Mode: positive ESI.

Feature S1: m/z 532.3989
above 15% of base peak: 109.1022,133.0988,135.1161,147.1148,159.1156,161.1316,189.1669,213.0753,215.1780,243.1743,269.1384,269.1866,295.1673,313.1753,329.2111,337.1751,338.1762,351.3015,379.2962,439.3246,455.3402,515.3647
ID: Tentative composition C32H54NO5+. Observed at 12.9 min.

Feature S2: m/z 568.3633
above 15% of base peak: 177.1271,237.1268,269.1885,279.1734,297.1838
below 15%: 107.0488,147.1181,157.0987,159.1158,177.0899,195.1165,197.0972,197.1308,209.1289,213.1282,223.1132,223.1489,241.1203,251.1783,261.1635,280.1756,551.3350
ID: Tentative composition C34H50NO6+. (p = 0.72). Observed at 12.9 min.
Peak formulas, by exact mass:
- 107.0488 C7H7O+
- 177.1271 C12H17O+
- 195.1165 C15H15+
- 197.1308 C15H17+
- 237.1268 C17H17O+
- 241.1203 C16H17O2+
- 251.1783 C19H23+
- 261.1635 C20H21+
- 269.1885 C19H25O+
- 279.1734 C20H23O+
- 297.1838 C20H25O2+
- 551.3350 C34H47O6+ (loss of NH3)

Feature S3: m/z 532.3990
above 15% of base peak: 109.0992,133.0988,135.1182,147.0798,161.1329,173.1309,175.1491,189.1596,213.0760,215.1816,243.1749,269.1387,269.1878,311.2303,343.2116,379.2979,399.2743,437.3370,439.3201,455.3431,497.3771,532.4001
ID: Tentative composition C32H54NO5+. Observed at 12.9 min.

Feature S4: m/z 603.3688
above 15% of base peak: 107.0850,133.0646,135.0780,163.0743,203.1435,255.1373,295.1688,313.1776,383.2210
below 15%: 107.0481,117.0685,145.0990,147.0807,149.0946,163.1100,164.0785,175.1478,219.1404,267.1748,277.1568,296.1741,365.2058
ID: Low-mass fragments fit 117.0685 C9H9+, 107.0850 C8H11+. Observed at 12.9 min.

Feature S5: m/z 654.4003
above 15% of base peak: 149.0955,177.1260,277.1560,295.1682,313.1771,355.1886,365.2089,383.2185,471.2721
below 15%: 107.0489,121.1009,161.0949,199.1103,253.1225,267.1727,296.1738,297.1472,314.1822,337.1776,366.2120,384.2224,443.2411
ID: Low-mass fragments fit 149.0955 C10H13O+, 107.0489 C7H7O+. Observed at 13.0 min.

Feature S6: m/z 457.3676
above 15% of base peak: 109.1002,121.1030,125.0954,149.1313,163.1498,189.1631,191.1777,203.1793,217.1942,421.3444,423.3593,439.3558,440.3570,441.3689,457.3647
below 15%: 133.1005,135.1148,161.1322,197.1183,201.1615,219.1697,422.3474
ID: Composition C30H49O3+; not identified further. Observed at 13.0 min.

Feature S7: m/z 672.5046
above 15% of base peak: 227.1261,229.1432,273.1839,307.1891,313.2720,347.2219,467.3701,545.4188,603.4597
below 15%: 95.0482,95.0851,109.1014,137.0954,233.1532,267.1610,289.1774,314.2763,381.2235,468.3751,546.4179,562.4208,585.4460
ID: Low-mass fragments fit 137.0954 C9H13O+, 95.0851 C7H11+. Observed at 13.1 min.

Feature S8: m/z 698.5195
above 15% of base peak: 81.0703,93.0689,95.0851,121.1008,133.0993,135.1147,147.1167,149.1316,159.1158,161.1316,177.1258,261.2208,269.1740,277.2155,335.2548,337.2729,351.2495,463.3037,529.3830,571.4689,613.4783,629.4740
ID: Low-mass fragments fit 159.1158 C12H15+, 149.1316 C11H17+, 147.1167 C11H15+, 95.0851 C7H11+, 93.0689 C7H9+. Observed at 13.2 min.

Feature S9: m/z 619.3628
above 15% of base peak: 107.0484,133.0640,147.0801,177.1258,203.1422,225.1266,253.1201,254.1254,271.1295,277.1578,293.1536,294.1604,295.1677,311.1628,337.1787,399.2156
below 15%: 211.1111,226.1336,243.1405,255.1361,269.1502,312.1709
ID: Low-mass fragments fit 107.0484 C7H7O+. Observed at 13.2 min.

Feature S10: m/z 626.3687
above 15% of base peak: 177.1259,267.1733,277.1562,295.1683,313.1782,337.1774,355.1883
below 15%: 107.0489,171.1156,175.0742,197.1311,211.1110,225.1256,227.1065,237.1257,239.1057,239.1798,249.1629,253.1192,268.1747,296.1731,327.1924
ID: C36H52NO8+; most likely C36H48O8 as [M+NH4]+. No structure assigned. (p = 0.86). Observed at 13.2 min.
Peak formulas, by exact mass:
- 107.0489 C7H7O+
- 171.1156 C13H15+
- 175.0742 C11H11O2+
- 177.1259 C12H17O+
- 197.1311 C15H17+
- 211.1110 C15H15O+
- 225.1256 C16H17O+
- 237.1257 C17H17O+
- 239.1057 C16H15O2+
- 249.1629 C19H21+
- 267.1733 C19H23O+
- 277.1562 C20H21O+
- 295.1683 C20H23O2+
- 313.1782 C20H25O3+
- 327.1924 C21H27O3+
- 337.1774 C22H25O3+
- 355.1883 C22H27O4+

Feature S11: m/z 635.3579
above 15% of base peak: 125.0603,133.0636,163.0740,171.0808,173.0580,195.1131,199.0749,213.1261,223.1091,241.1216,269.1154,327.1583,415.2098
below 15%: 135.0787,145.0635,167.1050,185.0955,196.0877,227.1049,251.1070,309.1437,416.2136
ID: No annotation. Observed at 13.3 min.

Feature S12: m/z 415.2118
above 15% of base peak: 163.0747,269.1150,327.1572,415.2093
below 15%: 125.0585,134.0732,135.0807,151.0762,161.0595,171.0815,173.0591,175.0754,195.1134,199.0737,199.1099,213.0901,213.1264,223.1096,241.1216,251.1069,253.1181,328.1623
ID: C24H31O6+; most likely C24H30O6 as [M+H]+. No structure assigned. (p = 0.81). Observed at 13.3 min.
Peak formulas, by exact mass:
- 125.0585 C7H9O2+
- 161.0595 C10H9O2+
- 163.0747 C10H11O2+
- 173.0591 C11H9O2+
- 199.0737 C13H11O2+
- 199.1099 C14H15O+
- 213.0901 C14H13O2+
- 213.1264 C15H17O+
- 223.1096 C16H15O+
- 241.1216 C16H17O2+
- 269.1150 C17H17O3+
- 327.1572 C20H23O4+ (loss of C4H8O2)
- 415.2093 C24H31O6+ precursor

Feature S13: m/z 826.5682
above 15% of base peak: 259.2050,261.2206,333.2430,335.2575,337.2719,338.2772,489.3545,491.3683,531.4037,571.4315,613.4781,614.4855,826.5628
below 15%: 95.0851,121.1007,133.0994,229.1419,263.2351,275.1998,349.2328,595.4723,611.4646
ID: Low-mass fragments fit 95.0851 C7H11+. Observed at 13.4 min.

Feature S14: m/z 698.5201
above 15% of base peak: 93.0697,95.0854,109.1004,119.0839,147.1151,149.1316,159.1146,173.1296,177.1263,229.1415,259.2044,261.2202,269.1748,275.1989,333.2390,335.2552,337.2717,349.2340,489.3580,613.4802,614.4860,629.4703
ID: Low-mass fragments fit 149.1316 C11H17+, 109.1004 C8H13+, 95.0854 C7H11+, 93.0697 C7H9+. Observed at 13.4 min.

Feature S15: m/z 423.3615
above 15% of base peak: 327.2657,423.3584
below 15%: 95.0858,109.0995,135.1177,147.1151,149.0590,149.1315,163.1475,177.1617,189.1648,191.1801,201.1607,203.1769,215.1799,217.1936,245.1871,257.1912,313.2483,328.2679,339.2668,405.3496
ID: Composition C30H47O+; not identified further. This scan alone may not settle the call. Observed at 13.4 min.

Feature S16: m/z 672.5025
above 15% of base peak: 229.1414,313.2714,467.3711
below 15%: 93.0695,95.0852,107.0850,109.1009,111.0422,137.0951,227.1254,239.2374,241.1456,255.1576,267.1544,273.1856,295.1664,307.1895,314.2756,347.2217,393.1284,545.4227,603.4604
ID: Low-mass fragments fit 109.1009 C8H13+, 107.0850 C8H11+, 95.0852 C7H11+, 93.0695 C7H9+. Observed at 13.4 min.

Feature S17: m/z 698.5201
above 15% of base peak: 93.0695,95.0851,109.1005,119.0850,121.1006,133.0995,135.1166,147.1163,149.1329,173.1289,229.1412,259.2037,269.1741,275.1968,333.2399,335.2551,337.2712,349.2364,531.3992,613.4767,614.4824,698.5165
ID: Low-mass fragments fit 147.1163 C11H15+, 135.1166 C10H15+, 119.0850 C9H11+, 109.1005 C8H13+, 95.0851 C7H11+, 93.0695 C7H9+. Observed at 13.4 min.

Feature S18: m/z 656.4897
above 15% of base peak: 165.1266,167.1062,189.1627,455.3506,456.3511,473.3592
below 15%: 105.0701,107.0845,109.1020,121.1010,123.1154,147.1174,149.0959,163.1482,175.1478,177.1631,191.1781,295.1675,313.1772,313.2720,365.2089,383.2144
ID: C40H66NO6+; most likely C40H62O6 as [M+NH4]+. No structure assigned. Likely class: Prenol lipids. (p = 0.83). Observed at 13.5 min.
Peak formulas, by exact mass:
- 105.0701 C8H9+
- 107.0845 C8H11+
- 123.1154 C9H15+
- 149.0959 C10H13O+
- 163.1482 C12H19+
- 165.1266 C11H17O+
- 167.1062 C10H15O2+
- 175.1478 C13H19+
- 177.1631 C13H21+
- 189.1627 C14H21+
- 191.1781 C14H23+
- 295.1675 C20H23O2+
- 313.1772 C20H25O3+
- 313.2720 C19H37O3+
- 455.3506 C30H47O3+
- 473.3592 C30H49O4+

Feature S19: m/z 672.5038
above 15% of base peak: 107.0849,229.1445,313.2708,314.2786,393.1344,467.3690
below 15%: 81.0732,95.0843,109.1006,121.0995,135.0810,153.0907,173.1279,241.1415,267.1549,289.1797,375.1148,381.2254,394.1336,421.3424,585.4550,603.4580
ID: Tentative composition C37H70NO9+. (p = 0.54). Observed at 13.5 min.
Peak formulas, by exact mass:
- 95.0843 C7H11+
- 107.0849 C8H11+
- 109.1006 C8H13+
- 153.0907 C9H13O2+
- 229.1445 C15H19NO+•
- 241.1415 C13H21O4+
- 289.1797 C21H23N+•
- 313.2708 C19H37O3+
- 467.3690 C28H51O5+

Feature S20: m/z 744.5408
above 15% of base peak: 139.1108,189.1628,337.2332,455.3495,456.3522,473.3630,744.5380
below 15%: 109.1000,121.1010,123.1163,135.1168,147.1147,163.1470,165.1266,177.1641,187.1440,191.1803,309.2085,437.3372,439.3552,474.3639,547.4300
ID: Low-mass fragments fit 165.1266 C11H17O+, 163.1470 C12H19+, 139.1108 C9H15O+, 135.1168 C10H15+, 123.1163 C9H15+, 109.1000 C8H13+. Observed at 13.5 min.

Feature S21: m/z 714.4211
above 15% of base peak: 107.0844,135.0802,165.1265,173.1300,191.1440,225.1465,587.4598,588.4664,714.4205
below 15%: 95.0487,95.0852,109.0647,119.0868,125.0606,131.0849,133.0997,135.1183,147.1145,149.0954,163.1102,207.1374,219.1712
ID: Low-mass fragments fit 165.1265 C11H17O+, 149.0954 C10H13O+, 135.0802 C9H11O+, 131.0849 C10H11+, 109.0647 C7H9O+, 107.0844 C8H11+, 95.0852 C7H11+, 95.0487 C6H7O+. Observed at 13.5 min.

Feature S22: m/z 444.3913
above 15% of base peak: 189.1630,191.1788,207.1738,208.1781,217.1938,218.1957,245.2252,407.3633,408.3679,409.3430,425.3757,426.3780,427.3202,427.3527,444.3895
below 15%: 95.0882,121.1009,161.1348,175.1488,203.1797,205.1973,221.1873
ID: C30H51O2+; most likely C30H50O2 as [M+H]+. No structure assigned. What was isolated is the M+1 isotope of that ion. (p = 0.88). Observed at 13.6 min.

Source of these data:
Organism or sample type: Euphorbia amygdaloides
Instrument: Maxis II q-TOF
Preparation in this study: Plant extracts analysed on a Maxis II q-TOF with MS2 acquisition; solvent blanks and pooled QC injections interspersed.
Project: Various plant parts
Keywords: Euphorbia, LC-MS
